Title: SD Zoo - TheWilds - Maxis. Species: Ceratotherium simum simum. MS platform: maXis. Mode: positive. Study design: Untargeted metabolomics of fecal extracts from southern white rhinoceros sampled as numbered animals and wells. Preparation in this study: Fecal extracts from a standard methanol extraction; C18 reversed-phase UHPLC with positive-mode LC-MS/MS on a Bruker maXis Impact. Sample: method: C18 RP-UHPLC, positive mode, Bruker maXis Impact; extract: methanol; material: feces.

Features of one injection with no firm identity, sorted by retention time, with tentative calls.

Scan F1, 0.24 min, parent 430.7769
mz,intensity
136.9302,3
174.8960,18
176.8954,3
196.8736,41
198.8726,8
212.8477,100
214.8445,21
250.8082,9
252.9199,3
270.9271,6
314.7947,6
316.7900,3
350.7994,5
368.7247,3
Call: Reads as inorganic or metal-containing ion.

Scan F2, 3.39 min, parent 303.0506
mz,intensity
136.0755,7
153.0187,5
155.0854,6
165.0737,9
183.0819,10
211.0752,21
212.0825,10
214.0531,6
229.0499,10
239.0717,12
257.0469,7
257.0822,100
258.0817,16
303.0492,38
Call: Best ion formula, uncertain: C15H11O7+. Some main peaks are unassigned, so the spectrum may be mixed.

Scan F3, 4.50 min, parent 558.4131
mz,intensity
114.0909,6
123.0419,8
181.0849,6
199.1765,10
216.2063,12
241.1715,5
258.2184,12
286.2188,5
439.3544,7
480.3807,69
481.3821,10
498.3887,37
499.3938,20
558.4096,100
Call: Formula: undetermined. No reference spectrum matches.

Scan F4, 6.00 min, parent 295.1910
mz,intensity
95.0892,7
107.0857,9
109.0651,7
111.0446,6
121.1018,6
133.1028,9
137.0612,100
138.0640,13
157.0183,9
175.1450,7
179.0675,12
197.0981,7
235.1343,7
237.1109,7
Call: Ion C17H27O4+, likely [M+H]+ of C17H26O4; structure open.
Peaks: 235.1343 C14H19O3+ (C3H8O lost) | 197.0981 C14H13O+ (C3H14O3 lost) | 133.1028 C10H13+ (C7H14O4 lost) | 121.1018 C9H13+ (C8H14O4 lost) | 111.0446 C6H7O2+ (C11H20O2 lost) | 109.0651 C7H9O+ (C10H18O3 lost) | 107.0857 C8H11+ (C9H16O4 lost)
Structure candidates for C17H26O4 [M+H]+, most likely first: 6-Gingerol, CCCCCC(O)CC(=O)CCc1ccc(O)c(OC)c1, p=0.11 | not listed, p=0.89
